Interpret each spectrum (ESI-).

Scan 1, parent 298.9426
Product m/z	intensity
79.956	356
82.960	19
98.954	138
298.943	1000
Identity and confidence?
Likely inorganic or metal-containing ion. Observed at 28 s. Collision energy 40.

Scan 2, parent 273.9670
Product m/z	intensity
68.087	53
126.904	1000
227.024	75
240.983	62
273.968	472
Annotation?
Likely inorganic or metal-containing ion. Observed at 29 s. Collision energy 40.

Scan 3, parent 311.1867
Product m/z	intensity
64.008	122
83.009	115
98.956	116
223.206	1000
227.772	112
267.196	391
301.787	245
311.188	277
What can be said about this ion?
Best ion formula, uncertain: C17H27O5-. This scan alone may not settle the call. Observed at 33 s. Collision energy 40.
Structure candidates for C17H28O5 [M-H]-, most likely first: COC(C)(C)CCCC(C)CC=C(C(=O)O)C(C)=CC(=O)O: 0.22; 11-(2-hydroxy-3,4-dimethyl-5-oxofuran-2-yl)undecanoic acid, CC1=C(C)C(O)(CCCCCCCCCCC(=O)O)OC1=O: 0.03; not listed: 0.75

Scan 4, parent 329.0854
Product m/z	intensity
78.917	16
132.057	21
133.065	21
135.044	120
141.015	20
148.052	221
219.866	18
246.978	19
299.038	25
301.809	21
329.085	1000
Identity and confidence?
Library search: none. Tentative formulas, best first: C19H10FN4O- (score 0.20, explains 65%). Observed at 34 s. Collision energy 40.

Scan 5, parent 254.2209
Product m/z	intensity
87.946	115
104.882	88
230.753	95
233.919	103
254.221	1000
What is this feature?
Best ion formula, uncertain: C16H29O2-. The selected precursor is its M+1 isotope peak. Observed at 37 s. Collision energy 40.

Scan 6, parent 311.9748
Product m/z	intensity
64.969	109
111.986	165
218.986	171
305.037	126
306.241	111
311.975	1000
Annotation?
Likely inorganic or metal-containing ion. Observed at 43 s. Collision energy 40.

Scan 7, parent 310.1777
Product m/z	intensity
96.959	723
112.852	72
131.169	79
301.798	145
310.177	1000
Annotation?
Best ion formula, uncertain: C14H29O5S-. The selected precursor is its M+1 isotope peak. Observed at 51 s. Collision energy 40.

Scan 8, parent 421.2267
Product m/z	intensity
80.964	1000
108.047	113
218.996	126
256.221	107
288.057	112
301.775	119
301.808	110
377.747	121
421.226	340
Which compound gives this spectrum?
Tentatively Docusate, CCCCC(CC)COC(=O)CC(C(=O)OCC(CC)CCCC)S(=O)(=O)O (C20H38O7S, [M-H]-). Observed at 59 s. Collision energy 40.

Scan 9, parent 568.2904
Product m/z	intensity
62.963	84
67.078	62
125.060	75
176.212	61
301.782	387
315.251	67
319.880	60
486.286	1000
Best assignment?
Best ion formula, uncertain: C25H47NO11P-. This ion alone may not settle the call. Observed at 69 s. Collision energy 40.

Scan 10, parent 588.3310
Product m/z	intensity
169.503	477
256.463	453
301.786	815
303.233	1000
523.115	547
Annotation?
Probably LPC 20:4, C28H50NO7P, as [M+HCOO]-. Some main peaks are unassigned, so the spectrum may be mixed. Observed at 74 s. Collision energy 40.

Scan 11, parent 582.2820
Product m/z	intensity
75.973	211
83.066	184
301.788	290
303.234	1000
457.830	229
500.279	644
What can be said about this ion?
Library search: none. Tentative formulas, best first: C32H41FN3O4S- (score 0.11, explains 49%). Observed at 74 s. Collision energy 40.

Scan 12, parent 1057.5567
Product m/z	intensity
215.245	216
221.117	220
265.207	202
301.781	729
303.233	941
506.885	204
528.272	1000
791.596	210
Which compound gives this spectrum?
Best ion formula, uncertain: C52H87N2O16P2-. This ion alone may not settle the call. Some main peaks are unassigned, so the spectrum may be mixed. Observed at 85 s. Collision energy 40.

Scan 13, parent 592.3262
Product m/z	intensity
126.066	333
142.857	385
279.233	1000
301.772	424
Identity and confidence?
Best ion formula, uncertain: C28H51NO10P-. Some main peaks are unassigned, so the spectrum may be mixed. Observed at 87 s. Collision energy 40.

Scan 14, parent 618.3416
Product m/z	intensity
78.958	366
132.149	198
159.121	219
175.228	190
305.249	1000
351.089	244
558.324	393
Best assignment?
Best ion formula, uncertain: C30H53NO10P-. Observed at 110 s. Collision energy 40.

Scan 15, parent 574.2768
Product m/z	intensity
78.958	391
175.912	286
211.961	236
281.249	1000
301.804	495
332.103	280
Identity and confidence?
Ion C25H46NNaO10P-, likely [M-H+HCOONa]- of C24H46NO8P; structure open. This ion alone may not settle the call. Observed at 118 s. Collision energy 40.

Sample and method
Sample origin: Homo sapiens; Rickettsia parkeri
Instrument: Thermo Q Exactive HF hybrid Orbitrap
Treatment: Rickettsia parkeri infection
Material: A549 cells
Strain: A549
Time: 4 days
Title: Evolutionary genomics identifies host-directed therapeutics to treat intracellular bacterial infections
